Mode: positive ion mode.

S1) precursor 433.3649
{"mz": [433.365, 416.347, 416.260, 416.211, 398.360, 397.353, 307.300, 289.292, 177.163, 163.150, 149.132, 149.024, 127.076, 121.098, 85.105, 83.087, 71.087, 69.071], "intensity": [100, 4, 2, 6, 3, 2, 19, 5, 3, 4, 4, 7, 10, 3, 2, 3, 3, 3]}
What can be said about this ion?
Ion formula probably C28H49O3+. A better scan would help confirm this. Observed at 5.4 min.

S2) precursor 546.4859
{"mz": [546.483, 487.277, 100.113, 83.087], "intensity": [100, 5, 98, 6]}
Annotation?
Formula candidates: C35H64NO3+ (54% of fragment height). If right, neutral C35H63NO3, [M+H]+. Under C35H64NO3+: main product ions: 100.113 C6H14N+, 83.087 C6H11+. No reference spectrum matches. Observed at 5.5 min.

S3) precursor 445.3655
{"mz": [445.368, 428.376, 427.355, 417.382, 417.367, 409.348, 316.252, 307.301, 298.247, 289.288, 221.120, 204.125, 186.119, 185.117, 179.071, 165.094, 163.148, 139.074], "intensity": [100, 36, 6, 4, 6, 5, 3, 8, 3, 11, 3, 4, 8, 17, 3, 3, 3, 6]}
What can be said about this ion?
Ion formula probably C29H49O3+. A better scan would help confirm this. Observed at 5.5 min.

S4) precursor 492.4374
{"mz": [475.296, 447.349, 429.371, 419.232, 363.170, 102.128, 100.114], "intensity": [10, 10, 12, 8, 6, 100, 5], "label": ["", "", "C29H49O2+ loss of C2H9NO", "", "", "", ""]}
Which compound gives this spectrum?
Ion formula probably C31H58NO3+. Observed at 5.5 min.

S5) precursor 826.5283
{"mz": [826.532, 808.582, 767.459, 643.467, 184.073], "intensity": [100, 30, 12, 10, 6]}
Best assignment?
Ion formula C46H78NNaO8P+; adduct and structure open. Observed at 5.5 min.

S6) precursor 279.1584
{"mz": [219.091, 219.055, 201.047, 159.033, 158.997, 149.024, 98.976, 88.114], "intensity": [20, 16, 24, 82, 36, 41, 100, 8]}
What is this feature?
Reads as calcium adduct ion (CaC10H27N2O4+). Observed at 5.5 min.

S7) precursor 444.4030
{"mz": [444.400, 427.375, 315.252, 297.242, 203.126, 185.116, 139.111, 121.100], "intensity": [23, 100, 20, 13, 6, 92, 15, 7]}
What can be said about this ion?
Ion formula C26H54NO4+; adduct and structure open. This ion alone may not settle the call. Observed at 5.5 min.

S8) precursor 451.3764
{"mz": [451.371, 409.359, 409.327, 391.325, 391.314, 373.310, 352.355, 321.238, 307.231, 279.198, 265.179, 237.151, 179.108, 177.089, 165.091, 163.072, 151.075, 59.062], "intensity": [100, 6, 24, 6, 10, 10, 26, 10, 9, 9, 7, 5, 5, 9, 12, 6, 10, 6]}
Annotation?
No formula scored well. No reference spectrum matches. Observed at 5.5 min.

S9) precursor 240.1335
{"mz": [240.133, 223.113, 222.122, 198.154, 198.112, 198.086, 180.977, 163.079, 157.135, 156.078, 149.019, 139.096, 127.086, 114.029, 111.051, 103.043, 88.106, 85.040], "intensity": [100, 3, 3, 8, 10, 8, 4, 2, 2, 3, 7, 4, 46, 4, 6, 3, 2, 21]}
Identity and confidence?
Formula candidates: C11H18N3O3+ (47% of fragment height). If right, neutral C11H17N3O3, [M+H]+. Under C11H18N3O3+: assigned ions: 198.112 C10H16NO3+, 127.086 C6H11N2O+, 114.029 C3H4N3O2+, 85.040 C3H5N2O+. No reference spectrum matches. Observed at 5.6 min.

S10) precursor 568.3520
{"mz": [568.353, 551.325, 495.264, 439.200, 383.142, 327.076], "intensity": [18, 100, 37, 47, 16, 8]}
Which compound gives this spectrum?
Likely formula C34H47O4P ([M+NH4]+, ion C34H51NO4P+). Observed at 5.7 min.

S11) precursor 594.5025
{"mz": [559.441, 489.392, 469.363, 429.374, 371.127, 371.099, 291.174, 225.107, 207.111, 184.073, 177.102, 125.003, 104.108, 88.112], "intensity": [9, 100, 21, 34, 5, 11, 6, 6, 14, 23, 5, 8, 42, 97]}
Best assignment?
Ion formula probably C36H68NO5+. A better scan would help confirm this. Observed at 5.7 min.

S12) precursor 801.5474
{"mz": [801.546, 784.520, 728.460, 220.145, 219.174, 203.143], "intensity": [52, 40, 12, 5, 100, 10], "label": ["precursor", "", "C44H62N3O6+ loss of C4H11N", "C12H18N3O+", "C15H23O+", "C14H19O+"]}
What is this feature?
[M+NH4]+ of C48H69N3O6; best candidate, uncertain: Irganox 3114, CC(C)(C)c1cc(Cn2c(=O)n(Cc3cc(C(C)(C)C)c(O)c(C(C)(C)C)c3)c(=O)n(Cc3cc(C(C)(C)C)c(O)c(C(C)(C)C)c3)c2=O)cc(C(C)(C)C)c1O. Class: Benzene and substituted derivatives. Observed at 5.7 min.
Possible structures for C48H69N3O6 [M+NH4]+ (probability): Irganox 3114, CC(C)(C)c1cc(Cn2c(=O)n(Cc3cc(C(C)(C)C)c(O)c(C(C)(C)C)c3)c(=O)n(Cc3cc(C(C)(C)C)c(O)c(C(C)(C)C)c3)c2=O)cc(C(C)(C)C)c1O, p=0.66; other, p=0.34

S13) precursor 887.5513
{"mz": [887.559, 829.546, 805.549, 802.541, 627.532, 341.309], "intensity": [53, 4, 18, 8, 100, 9], "label": ["precursor", "", "", "", "C41H71O4+", ""]}
Best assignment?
A weak lead: PI 38:4, C47H83O13P, [M+H]+. Observed at 5.9 min.

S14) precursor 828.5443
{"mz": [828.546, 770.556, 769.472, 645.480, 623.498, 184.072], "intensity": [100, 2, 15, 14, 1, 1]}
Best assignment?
Ion formula C46H80NNaO8P+; adduct and structure open. Observed at 5.9 min.

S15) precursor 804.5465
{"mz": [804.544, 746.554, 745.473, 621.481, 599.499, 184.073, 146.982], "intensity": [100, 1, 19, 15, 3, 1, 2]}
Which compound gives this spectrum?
No formula scored well. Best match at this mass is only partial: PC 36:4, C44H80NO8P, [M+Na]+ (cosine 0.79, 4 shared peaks). Observed at 6.0 min.

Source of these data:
Sample origin: Rattus norvegicus
Run details: strain: high capacity runner (HCR); sex: Male; treatment: untrained control; time: 14 week of age; method: RP LC-QTOF; material: plasma
Study: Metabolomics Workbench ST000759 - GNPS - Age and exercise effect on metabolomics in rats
